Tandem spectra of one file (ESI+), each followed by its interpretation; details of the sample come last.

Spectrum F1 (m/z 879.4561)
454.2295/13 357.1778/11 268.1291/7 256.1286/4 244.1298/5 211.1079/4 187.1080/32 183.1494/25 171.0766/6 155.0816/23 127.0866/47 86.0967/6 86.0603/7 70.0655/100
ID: Best ion formula, uncertain: C39H63N10O13+. RT = 225 s.
Assigned peaks: 268.1291: C12H18N3O4+ | 256.1286: C11H18N3O4+ | 211.1079: C10H15N2O3+ | 187.1080: C8H15N2O3+ | 183.1494: C10H19N2O+ | 171.0766: C7H11N2O3+ | 155.0816: C7H11N2O2+ | 127.0866: C6H11N2O+ | 86.0967: C5H12N+ | 86.0603: C4H8NO+ | 70.0655: C4H8N+

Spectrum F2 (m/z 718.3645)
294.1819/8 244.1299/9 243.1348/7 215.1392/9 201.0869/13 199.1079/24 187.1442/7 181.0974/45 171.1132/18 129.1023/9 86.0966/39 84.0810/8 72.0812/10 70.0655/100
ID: Likely formula C30H51N7O13 ([M+H]+, ion C30H52N7O13+). RT = 205 s.
Assigned peaks: 294.1819: C15H24N3O3+ | 215.1392: C10H19N2O3+ | 201.0869: C8H13N2O4+ | 199.1079: C9H15N2O3+ | 187.1442: C9H19N2O2+ | 181.0974: C9H13N2O2+ | 171.1132: C8H15N2O2+ | 129.1023: C6H13N2O+ | 86.0966: C5H12N+ | 84.0810: C5H10N+ | 72.0812: C4H10N+ | 70.0655: C4H8N+

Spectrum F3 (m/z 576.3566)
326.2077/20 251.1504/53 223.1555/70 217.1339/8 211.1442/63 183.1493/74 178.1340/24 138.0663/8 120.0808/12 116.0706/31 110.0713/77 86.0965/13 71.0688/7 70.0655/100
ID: By mass alone: 138.0663 C6H8N3O+, 120.0808 C8H10N+, 116.0706 C5H10NO2+, 110.0713 C5H8N3+, 86.0965 C5H12N+, 70.0655 C4H8N+. RT = 224 s

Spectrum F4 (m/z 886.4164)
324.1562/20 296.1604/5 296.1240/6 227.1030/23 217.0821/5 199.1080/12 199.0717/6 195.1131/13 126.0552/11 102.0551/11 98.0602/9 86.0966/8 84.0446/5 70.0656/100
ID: By mass alone: 126.0552 C6H8NO2+, 102.0551 C4H8NO2+, 98.0602 C5H8NO+, 86.0966 C5H12N+, 84.0446 C4H6NO+, 70.0656 C4H8N+. RT = 216 s

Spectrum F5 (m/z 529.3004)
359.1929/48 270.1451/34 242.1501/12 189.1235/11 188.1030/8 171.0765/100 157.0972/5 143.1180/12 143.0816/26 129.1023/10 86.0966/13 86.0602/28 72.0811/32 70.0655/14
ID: Likely formula C23H40N6O8 ([M+H]+, ion C23H41N6O8+). RT = 201 s.
Assigned peaks: 359.1929: C15H27N4O6+ | 270.1451: C12H20N3O4+ | 242.1501: C11H20N3O3+ | 189.1235: C8H17N2O3+ | 188.1030: C7H14N3O3+ | 171.0765: C7H11N2O3+ | 157.0972: C7H13N2O2+ | 143.1180: C7H15N2O+ | 143.0816: C6H11N2O2+ | 129.1023: C6H13N2O+ | 86.0966: C5H12N+ | 86.0602: C4H8NO+ | 72.0811: C4H10N+ | 70.0655: C4H8N+

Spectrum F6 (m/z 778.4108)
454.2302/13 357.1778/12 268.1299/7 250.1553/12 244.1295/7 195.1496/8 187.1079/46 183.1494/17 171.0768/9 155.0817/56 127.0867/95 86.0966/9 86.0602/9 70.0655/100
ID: Likely formula C35H55N9O11 ([M+H]+, ion C35H56N9O11+). RT = 214 s.
Chance of each structure for C35H55N9O11 [M+H]+: CC(C)CC(NC(=O)C1CCCN1C(=O)CN)C(=O)NCC(=O)N1CCCC1C(=O)N1CC(O)CC1C(=O)NCC(=O)N1CCCC1C(=O)NC(C)C(=O)O (in silico) (11%) | none of these (89%)
Assigned peaks: 250.1553: C13H20N3O2+ | 244.1295: C10H18N3O4+ | 195.1496: C11H19N2O+ | 187.1079: C8H15N2O3+ | 183.1494: C10H19N2O+ | 171.0768: C7H11N2O3+ | 155.0817: C7H11N2O2+ | 127.0867: C6H11N2O+ | 86.0966: C5H12N+ | 86.0602: C4H8NO+ | 70.0655: C4H8N+

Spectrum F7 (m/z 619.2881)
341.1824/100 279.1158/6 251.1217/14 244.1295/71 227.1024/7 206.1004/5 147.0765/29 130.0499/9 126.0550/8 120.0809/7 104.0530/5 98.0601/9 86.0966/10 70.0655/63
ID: By mass alone: 147.0765 C5H11N2O3+, 130.0499 C5H8NO3+, 126.0550 C6H8NO2+, 120.0809 C8H10N+, 98.0601 C5H8NO+, 86.0966 C5H12N+, 70.0655 C4H8N+. RT = 221 s

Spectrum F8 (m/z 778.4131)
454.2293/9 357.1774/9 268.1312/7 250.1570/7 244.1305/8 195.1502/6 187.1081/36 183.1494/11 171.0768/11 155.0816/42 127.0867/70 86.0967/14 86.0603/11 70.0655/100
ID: Likely formula C35H55N9O11 ([M+H]+, ion C35H56N9O11+). RT = 220 s.
Chance of each structure for C35H55N9O11 [M+H]+: CC(C)CC(NC(=O)C1CCCN1C(=O)CN)C(=O)NCC(=O)N1CCCC1C(=O)N1CC(O)CC1C(=O)NCC(=O)N1CCCC1C(=O)NC(C)C(=O)O (in silico) (11%) | none of these (89%)
Assigned peaks: 268.1312: C13H14N7+ | 244.1305: C11H14N7+ | 195.1502: C11H19N2O+ | 187.1081: C8H15N2O3+ | 183.1494: C10H19N2O+ | 171.0768: C7H11N2O3+ | 155.0816: C7H11N2O2+ | 127.0867: C6H11N2O+ | 86.0967: C5H12N+ | 86.0603: C4H8NO+ | 70.0655: C4H8N+

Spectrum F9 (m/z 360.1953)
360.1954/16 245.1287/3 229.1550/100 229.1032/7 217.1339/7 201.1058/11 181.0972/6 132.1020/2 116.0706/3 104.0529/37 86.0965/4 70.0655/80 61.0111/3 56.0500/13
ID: Likely formula C16H29N3O4S ([M+H]+, ion C16H30N3O4S+). RT = 204 s.
Chance of each structure for C16H29N3O4S [M+H]+: Met-Pro-Leu, CSCCC(N)C(=O)N1CCCC1C(=O)NC(CC(C)C)C(=O)O (20%) | Met-Pro-Ile, CCC(C)C(NC(=O)C1CCCN1C(=O)C(N)CCSC)C(=O)O (17%) | none of these (63%)
Assigned peaks: 360.1954: precursor | 229.1550: C11H21N2O3+ | 217.1339: C13H17N2O+ | 201.1058: C9H17N2OS+ | 181.0972: C9H13N2O2+ | 104.0529: C4H10NS+ | 70.0655: C4H8N+ | 56.0500: C3H6N+

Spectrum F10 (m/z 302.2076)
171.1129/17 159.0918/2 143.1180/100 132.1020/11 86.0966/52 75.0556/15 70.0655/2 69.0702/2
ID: Tentatively Gly-Leu-Ile, CCC(C)C(NC(=O)C(CC(C)C)NC(=O)CN)C(=O)O or a related isomer (C14H27N3O4, [M+H]+). RT = 208 s.
Chance of each structure for C14H27N3O4 [M+H]+: Gly-Ile-Ile, CCC(C)C(NC(=O)C(NC(=O)CN)C(C)CC)C(=O)O (17%) | Gly-Leu-Ile, CCC(C)C(NC(=O)C(CC(C)C)NC(=O)CN)C(=O)O (5%) | Gly-Ile-Leu, CCC(C)C(NC(=O)CN)C(=O)NC(CC(C)C)C(=O)O (4%) | none of these (74%)
Assigned peaks: 171.1129: C8H15N2O2+ | 143.1180: C7H15N2O+ | 132.1020: C6H14NO2+ | 86.0966: C5H12N+ | 75.0556: C2H7N2O+

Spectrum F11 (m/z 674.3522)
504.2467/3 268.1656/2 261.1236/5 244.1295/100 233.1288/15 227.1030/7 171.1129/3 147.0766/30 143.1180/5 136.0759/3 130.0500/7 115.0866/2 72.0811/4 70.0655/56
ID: Tentatively CC(N)C(=O)NC(C(=O)N1CCCC1C(=O)NC(Cc1ccc(O)cc1)C(=O)N1CCCC1C(=O)NC(CCC(N)=O)C(=O)O)C(C)C or a related isomer (C32H47N7O9, [M+H]+). Class: Carboxylic acids and derivatives. RT = 211 s.
Chance of each structure for C32H47N7O9 [M+H]+: CC(N)C(=O)NC(C(=O)N1CCCC1C(=O)NC(Cc1ccc(O)cc1)C(=O)N1CCCC1C(=O)NC(CCC(N)=O)C(=O)O)C(C)C (56%) | none of these (44%)
Assigned peaks: 261.1236: C14H17N2O3+ | 244.1295: C10H18N3O4+ | 233.1288: C13H17N2O2+ | 227.1030: C10H15N2O4+ | 147.0766: C5H11N2O3+ | 143.1180: C7H15N2O+ | 130.0500: C5H8NO3+ | 70.0655: C4H8N+

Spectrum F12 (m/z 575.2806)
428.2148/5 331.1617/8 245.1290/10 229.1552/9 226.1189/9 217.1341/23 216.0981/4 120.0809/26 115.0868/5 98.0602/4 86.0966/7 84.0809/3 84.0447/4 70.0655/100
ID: Likely NC(=O)CCC(NC(=O)C1CCCN1C(=O)C1CCCN1C(=O)C(N)Cc1ccccc1)C(=O)NC(CO)C(=O)O or a close isomer (C27H38N6O8, [M+H]+). Class: Polypeptides. RT = 215 s.
Chance of each structure for C27H38N6O8 [M+H]+: NC(=O)CCC(NC(=O)C1CCCN1C(=O)C1CCCN1C(=O)C(N)Cc1ccccc1)C(=O)NC(CO)C(=O)O (73%) | none of these (27%)
Assigned peaks: 428.2148: C18H30N5O7+ | 331.1617: C13H23N4O6+ | 245.1290: C14H17N2O2+ | 229.1552: C11H21N2O3+ | 226.1189: C10H16N3O3+ | 217.1341: C13H17N2O+ | 120.0809: C8H10N+ | 115.0868: C5H11N2O+ | 98.0602: C5H8NO+ | 86.0966: C5H12N+ | 70.0655: C4H8N+

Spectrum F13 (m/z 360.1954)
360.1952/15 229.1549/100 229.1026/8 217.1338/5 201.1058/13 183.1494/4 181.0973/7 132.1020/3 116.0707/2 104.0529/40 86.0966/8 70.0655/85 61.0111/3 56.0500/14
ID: Likely formula C16H29N3O4S ([M+H]+, ion C16H30N3O4S+). Class: Carboxylic acids and derivatives. RT = 199 s.
Chance of each structure for C16H29N3O4S [M+H]+: Met-Pro-Leu, CSCCC(N)C(=O)N1CCCC1C(=O)NC(CC(C)C)C(=O)O (20%) | Met-Pro-Ile, CCC(C)C(NC(=O)C1CCCN1C(=O)C(N)CCSC)C(=O)O (17%) | none of these (63%)
Assigned peaks: 360.1952: precursor | 229.1549: C11H21N2O3+ | 217.1338: C13H17N2O+ | 201.1058: C9H17N2OS+ | 181.0973: C9H13N2O2+ | 104.0529: C4H10NS+ | 86.0966: C5H12N+ | 70.0655: C4H8N+ | 56.0500: C3H6N+

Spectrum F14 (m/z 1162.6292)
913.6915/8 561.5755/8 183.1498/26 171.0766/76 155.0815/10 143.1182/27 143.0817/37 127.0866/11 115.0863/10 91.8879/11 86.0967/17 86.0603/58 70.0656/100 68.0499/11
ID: By mass alone: 171.0766 C7H11N2O3+, 155.0815 C7H11N2O2+, 143.1182 C7H15N2O+, 143.0817 C6H11N2O2+, 127.0866 C6H11N2O+, 115.0863 C5H11N2O+, 86.0967 C5H12N+, 86.0603 C4H8NO+, 70.0656 C4H8N+, 68.0499 C4H6N+. RT = 213 s

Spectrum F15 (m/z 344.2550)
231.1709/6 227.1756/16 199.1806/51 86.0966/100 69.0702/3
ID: Tentatively Leu-Ile-Val, CCC(C)C(NC(=O)C(N)CC(C)C)C(=O)NC(C(=O)O)C(C)C or a related isomer (C17H33N3O4, [M+H]+). RT = 212 s.
Chance of each structure for C17H33N3O4 [M+H]+: Ile-Ile-Val, CCC(C)C(N)C(=O)NC(C(=O)NC(C(=O)O)C(C)C)C(C)CC (18%) | Leu-Ile-Val, CCC(C)C(NC(=O)C(N)CC(C)C)C(=O)NC(C(=O)O)C(C)C (7%) | Ile-Leu-Val, CCC(C)C(N)C(=O)NC(CC(C)C)C(=O)NC(C(=O)O)C(C)C (7%) | Leu-Leu-Val, CC(C)CC(N)C(=O)NC(CC(C)C)C(=O)NC(C(=O)O)C(C)C (5%) | none of these (63%)
Assigned peaks: 231.1709: C11H23N2O3+ | 227.1756: C12H23N2O2+ | 199.1806: C11H23N2O+ | 86.0966: C5H12N+

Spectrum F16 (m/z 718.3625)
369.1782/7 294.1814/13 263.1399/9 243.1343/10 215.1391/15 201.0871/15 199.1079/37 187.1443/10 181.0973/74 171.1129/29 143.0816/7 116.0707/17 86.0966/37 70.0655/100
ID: Likely formula C30H51N7O13 ([M+H]+, ion C30H52N7O13+). RT = 202 s.
Assigned peaks: 294.1814: C15H24N3O3+ | 263.1399: C14H19N2O3+ | 243.1343: C11H19N2O4+ | 215.1391: C10H19N2O3+ | 201.0871: C8H13N2O4+ | 199.1079: C9H15N2O3+ | 187.1443: C9H19N2O2+ | 181.0973: C9H13N2O2+ | 171.1129: C8H15N2O2+ | 143.0816: C6H11N2O2+ | 116.0707: C5H10NO2+ | 86.0966: C5H12N+ | 70.0655: C4H8N+

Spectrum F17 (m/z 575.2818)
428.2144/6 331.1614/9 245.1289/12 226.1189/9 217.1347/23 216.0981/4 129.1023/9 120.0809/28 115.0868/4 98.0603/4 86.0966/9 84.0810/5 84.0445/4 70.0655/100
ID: Likely NC(=O)CCC(NC(=O)C1CCCN1C(=O)C1CCCN1C(=O)C(N)Cc1ccccc1)C(=O)NC(CO)C(=O)O or a close isomer (C27H38N6O8, [M+H]+). Class: Polypeptides. RT = 202 s.
Chance of each structure for C27H38N6O8 [M+H]+: NC(=O)CCC(NC(=O)C1CCCN1C(=O)C1CCCN1C(=O)C(N)Cc1ccccc1)C(=O)NC(CO)C(=O)O (73%) | none of these (27%)
Assigned peaks: 428.2144: C18H30N5O7+ | 331.1614: C13H23N4O6+ | 245.1289: C14H17N2O2+ | 226.1189: C10H16N3O3+ | 217.1347: C13H17N2O+ | 129.1023: C6H13N2O+ | 120.0809: C8H10N+ | 115.0868: C5H11N2O+ | 98.0603: C5H8NO+ | 86.0966: C5H12N+ | 84.0810: C5H10N+ | 70.0655: C4H8N+

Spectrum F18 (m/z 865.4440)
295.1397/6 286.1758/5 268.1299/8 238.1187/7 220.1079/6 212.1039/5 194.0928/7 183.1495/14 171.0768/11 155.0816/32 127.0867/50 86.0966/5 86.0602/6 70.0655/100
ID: By mass alone: 171.0768 C7H11N2O3+, 155.0816 C7H11N2O2+, 127.0867 C6H11N2O+, 86.0966 C5H12N+, 86.0602 C4H8NO+, 70.0655 C4H8N+. RT = 213 s

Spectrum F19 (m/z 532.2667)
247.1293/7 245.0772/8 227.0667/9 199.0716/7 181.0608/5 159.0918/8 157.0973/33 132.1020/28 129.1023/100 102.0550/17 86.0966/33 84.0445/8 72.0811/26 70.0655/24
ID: By mass alone: 159.0918 C10H11N2+, 157.0973 C7H13N2O2+, 132.1020 C6H14NO2+, 129.1023 C6H13N2O+, 102.0550 C4H8NO2+, 86.0966 C5H12N+, 84.0445 C4H6NO+, 72.0811 C4H10N+, 70.0655 C4H8N+. Tentative formulas, best first: C27H38N3O8+ (score 0.11, explains 92%). RT = 209 s

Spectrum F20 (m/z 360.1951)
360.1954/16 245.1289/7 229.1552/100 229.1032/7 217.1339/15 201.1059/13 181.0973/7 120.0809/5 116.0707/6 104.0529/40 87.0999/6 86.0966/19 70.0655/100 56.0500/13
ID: Likely formula C16H29N3O4S ([M+H]+, ion C16H30N3O4S+). RT = 215 s.
Chance of each structure for C16H29N3O4S [M+H]+: Met-Pro-Leu, CSCCC(N)C(=O)N1CCCC1C(=O)NC(CC(C)C)C(=O)O (20%) | Met-Pro-Ile, CCC(C)C(NC(=O)C1CCCN1C(=O)C(N)CCSC)C(=O)O (17%) | none of these (63%)
Assigned peaks: 360.1954: precursor | 245.1289: C14H17N2O2+ | 229.1552: C11H21N2O3+ | 217.1339: C13H17N2O+ | 201.1059: C9H17N2OS+ | 181.0973: C9H13N2O2+ | 120.0809: C8H10N+ | 116.0707: C5H10NO2+ | 104.0529: C4H10NS+ | 86.0966: C5H12N+ | 70.0655: C4H8N+ | 56.0500: C3H6N+

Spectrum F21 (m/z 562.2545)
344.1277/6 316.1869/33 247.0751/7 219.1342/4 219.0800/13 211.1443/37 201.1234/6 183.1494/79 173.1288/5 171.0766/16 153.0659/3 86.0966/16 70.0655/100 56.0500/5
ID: Likely formula C23H39N5O9S ([M+H]+, ion C23H40N5O9S+). RT = 203 s.
Chance of each structure for C23H39N5O9S [M+H]+: CSCCC(NC(=O)C(N)CC(=O)O)C(=O)N1CCCC1C(=O)NC(CC(C)C)C(=O)NC(CO)C(=O)O (in silico) (11%) | none of these (89%)
Assigned peaks: 344.1277: C14H22N3O5S+ | 316.1869: C14H26N3O5+ | 219.1342: C9H19N2O4+ | 211.1443: C11H19N2O2+ | 201.1234: C9H17N2O3+ | 183.1494: C10H19N2O+ | 173.1288: C8H17N2O2+ | 171.0766: C7H11N2O3+ | 86.0966: C5H12N+ | 70.0655: C4H8N+ | 56.0500: C3H6N+

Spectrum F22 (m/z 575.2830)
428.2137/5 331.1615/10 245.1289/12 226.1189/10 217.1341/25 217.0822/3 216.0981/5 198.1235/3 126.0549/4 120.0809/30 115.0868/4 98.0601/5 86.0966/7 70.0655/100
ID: Likely NC(=O)CCC(NC(=O)C1CCCN1C(=O)C1CCCN1C(=O)C(N)Cc1ccccc1)C(=O)NC(CO)C(=O)O or a close isomer (C27H38N6O8, [M+H]+). Class: Polypeptides. RT = 212 s.
Chance of each structure for C27H38N6O8 [M+H]+: NC(=O)CCC(NC(=O)C1CCCN1C(=O)C1CCCN1C(=O)C(N)Cc1ccccc1)C(=O)NC(CO)C(=O)O (73%) | none of these (27%)
Assigned peaks: 428.2137: C18H30N5O7+ | 331.1615: C13H23N4O6+ | 245.1289: C14H17N2O2+ | 226.1189: C10H16N3O3+ | 217.1341: C13H17N2O+ | 216.0981: C8H14N3O4+ | 120.0809: C8H10N+ | 115.0868: C5H11N2O+ | 98.0601: C5H8NO+ | 86.0966: C5H12N+ | 70.0655: C4H8N+

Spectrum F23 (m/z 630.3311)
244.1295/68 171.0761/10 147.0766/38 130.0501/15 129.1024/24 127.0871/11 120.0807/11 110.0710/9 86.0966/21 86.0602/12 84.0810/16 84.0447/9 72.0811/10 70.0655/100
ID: By mass alone: 171.0761 C7H11N2O3+, 147.0766 C5H11N2O3+, 130.0501 C5H8NO3+, 129.1024 C6H13N2O+, 127.0871 C6H11N2O+, 120.0807 C8H10N+, 110.0710 C5H8N3+, 86.0966 C5H12N+, 86.0602 C4H8NO+, 84.0810 C5H10N+, 84.0447 C4H6NO+, 72.0811 C4H10N+, 70.0655 C4H8N+. RT = 216 s

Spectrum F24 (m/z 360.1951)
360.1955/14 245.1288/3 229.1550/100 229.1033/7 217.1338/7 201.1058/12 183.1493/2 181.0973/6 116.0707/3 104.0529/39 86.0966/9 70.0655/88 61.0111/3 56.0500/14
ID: Likely formula C16H29N3O4S ([M+H]+, ion C16H30N3O4S+). RT = 210 s.
Chance of each structure for C16H29N3O4S [M+H]+: Met-Pro-Leu, CSCCC(N)C(=O)N1CCCC1C(=O)NC(CC(C)C)C(=O)O (20%) | Met-Pro-Ile, CCC(C)C(NC(=O)C1CCCN1C(=O)C(N)CCSC)C(=O)O (17%) | none of these (63%)
Assigned peaks: 360.1955: precursor | 229.1550: C11H21N2O3+ | 217.1338: C13H17N2O+ | 201.1058: C9H17N2OS+ | 181.0973: C9H13N2O2+ | 104.0529: C4H10NS+ | 86.0966: C5H12N+ | 70.0655: C4H8N+ | 56.0500: C3H6N+

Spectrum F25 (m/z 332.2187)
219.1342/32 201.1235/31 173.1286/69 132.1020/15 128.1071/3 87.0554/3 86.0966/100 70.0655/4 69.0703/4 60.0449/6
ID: Tentatively Leu-Ser-Ile, CCC(C)C(NC(=O)C(CO)NC(=O)C(N)CC(C)C)C(=O)O or a related isomer (C15H29N3O5, [M+H]+). RT = 220 s.
Chance of each structure for C15H29N3O5 [M+H]+: Ile-Ser-Ile, CCC(C)C(N)C(=O)NC(CO)C(=O)NC(C(=O)O)C(C)CC (11%) | Leu-Ser-Leu, CC(C)CC(N)C(=O)NC(CO)C(=O)NC(CC(C)C)C(=O)O (6%) | Ile-Ser-Leu, CCC(C)C(N)C(=O)NC(CO)C(=O)NC(CC(C)C)C(=O)O (4%) | Leu-Ser-Ile, CCC(C)C(NC(=O)C(CO)NC(=O)C(N)CC(C)C)C(=O)O (4%) | none of these (75%)
Assigned peaks: 219.1342: C9H19N2O4+ | 201.1235: C9H17N2O3+ | 173.1286: C8H17N2O2+ | 132.1020: C6H14NO2+ | 86.0966: C5H12N+ | 69.0703: C5H9+ | 60.0449: C2H6NO+

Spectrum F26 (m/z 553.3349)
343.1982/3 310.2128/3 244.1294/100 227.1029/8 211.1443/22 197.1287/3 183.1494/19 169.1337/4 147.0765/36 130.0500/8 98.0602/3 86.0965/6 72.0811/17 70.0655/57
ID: Tentatively CC(C)CC(N)C(=O)N1CCCC1C(=O)NC(C(=O)N1CCCC1C(=O)NC(CCC(N)=O)C(=O)O)C(C)C or a related isomer (C26H44N6O7, [M+H]+). RT = 209 s.
Chance of each structure for C26H44N6O7 [M+H]+: CC(C)CC(N)C(=O)N1CCCC1C(=O)NC(C(=O)N1CCCC1C(=O)NC(CCC(N)=O)C(=O)O)C(C)C (55%) | none of these (45%)
Assigned peaks: 244.1294: C10H18N3O4+ | 227.1029: C10H15N2O4+ | 211.1443: C11H19N2O2+ | 183.1494: C10H19N2O+ | 147.0765: C5H11N2O3+ | 130.0500: C5H8NO3+ | 86.0965: C5H12N+ | 72.0811: C4H10N+ | 70.0655: C4H8N+

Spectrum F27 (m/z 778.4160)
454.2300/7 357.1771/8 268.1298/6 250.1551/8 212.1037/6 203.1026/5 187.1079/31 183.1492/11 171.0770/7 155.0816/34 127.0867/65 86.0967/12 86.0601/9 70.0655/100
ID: By mass alone: 171.0770 C7H11N2O3+, 155.0816 C7H11N2O2+, 127.0867 C6H11N2O+, 86.0967 C5H12N+, 86.0601 C4H8NO+, 70.0655 C4H8N+. RT = 220 s

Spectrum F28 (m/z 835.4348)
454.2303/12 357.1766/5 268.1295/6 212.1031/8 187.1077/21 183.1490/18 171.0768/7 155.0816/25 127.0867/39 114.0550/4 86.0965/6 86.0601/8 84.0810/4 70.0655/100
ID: Likely formula C37H58N10O12 ([M+H]+, ion C37H59N10O12+). RT = 217 s.
Assigned peaks: 268.1295: C12H18N3O4+ | 212.1031: C9H14N3O3+ | 187.1077: C8H15N2O3+ | 183.1490: C10H19N2O+ | 171.0768: C7H11N2O3+ | 155.0816: C7H11N2O2+ | 127.0867: C6H11N2O+ | 86.0965: C5H12N+ | 86.0601: C4H8NO+ | 84.0810: C5H10N+ | 70.0655: C4H8N+

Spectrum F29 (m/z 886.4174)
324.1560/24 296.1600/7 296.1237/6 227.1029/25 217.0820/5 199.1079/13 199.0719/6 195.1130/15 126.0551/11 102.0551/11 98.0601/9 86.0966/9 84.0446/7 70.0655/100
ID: By mass alone: 126.0551 C6H8NO2+, 102.0551 C4H8NO2+, 98.0601 C5H8NO+, 86.0966 C5H12N+, 84.0446 C4H6NO+, 70.0655 C4H8N+. RT = 210 s

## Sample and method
Species: Bacteroides thetaiotaomicron
Instrument: Q Exactive
Preparation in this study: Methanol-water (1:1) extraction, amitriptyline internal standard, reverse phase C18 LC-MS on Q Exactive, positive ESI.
Time: 6 h
Material: culture supernatant
Dose: 100 uL
Method: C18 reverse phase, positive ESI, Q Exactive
Treatment: reference chemical mix
Setting: anaerobic
Strain: VPI-5482
Medium: diluted BHI
Extract: methanol-water (1:1)
Title: Bacteroides thetaiotaomicron
